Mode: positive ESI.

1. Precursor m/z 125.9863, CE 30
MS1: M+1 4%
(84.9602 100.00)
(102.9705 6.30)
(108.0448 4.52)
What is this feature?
Reads as calcium adduct ion (CaC3H4NO2+). (p = 0.65). Observed at 1491 s.

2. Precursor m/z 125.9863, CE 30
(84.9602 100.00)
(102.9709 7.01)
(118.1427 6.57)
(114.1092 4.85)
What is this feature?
Reads as inorganic or metal-containing ion. (p = 0.65). Observed at 1495 s.

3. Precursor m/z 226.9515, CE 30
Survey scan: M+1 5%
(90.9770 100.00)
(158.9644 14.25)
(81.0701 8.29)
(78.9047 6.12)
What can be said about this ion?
Reads as inorganic or metal-containing ion. (p = 0.65). Observed at 1482 s.

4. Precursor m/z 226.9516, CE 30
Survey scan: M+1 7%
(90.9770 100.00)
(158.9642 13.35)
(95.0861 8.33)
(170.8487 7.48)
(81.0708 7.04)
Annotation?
Reads as inorganic or metal-containing ion. (p = 0.65). Observed at 1487 s.

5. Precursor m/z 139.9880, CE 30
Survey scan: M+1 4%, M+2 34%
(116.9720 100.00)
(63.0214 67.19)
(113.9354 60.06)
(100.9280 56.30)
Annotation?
Reads as inorganic or metal-containing ion. (p = 0.65). Observed at 1488 s.

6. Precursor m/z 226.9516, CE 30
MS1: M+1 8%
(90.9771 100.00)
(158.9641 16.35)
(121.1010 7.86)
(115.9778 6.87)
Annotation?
Reads as inorganic or metal-containing ion. (p = 0.65). Observed at 1497 s.

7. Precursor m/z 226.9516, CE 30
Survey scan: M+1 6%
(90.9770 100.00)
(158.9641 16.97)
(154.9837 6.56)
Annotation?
Reads as salt cluster ion (C3H3O6Na4+). This scan alone may not settle the call. (p = 0.95). Observed at 1501 s.

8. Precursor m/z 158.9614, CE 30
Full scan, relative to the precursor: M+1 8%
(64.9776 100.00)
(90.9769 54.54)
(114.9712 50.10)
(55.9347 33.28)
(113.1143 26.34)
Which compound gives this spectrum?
Reads as inorganic or metal-containing ion. (p = 0.65). Observed at 1488 s.

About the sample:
Instrument: Thermo Q Exactive HF hybrid Orbitrap
Preparation in this study: Intestinal content lysed in acetonitrile/methanol/ammonium bicarbonate, protein precipitated with methanol, MTBE liquid-liquid extraction, hydrophilic phase analysed by HILIC ( XBridge BEH Amide) on Q Exactive HF, positive mode.
Run type: pooled QC
This injection: chromatography: HILIC; XBridge BEH Amide (100 x 2.1mm,2.5um); material: Feces
Dataset: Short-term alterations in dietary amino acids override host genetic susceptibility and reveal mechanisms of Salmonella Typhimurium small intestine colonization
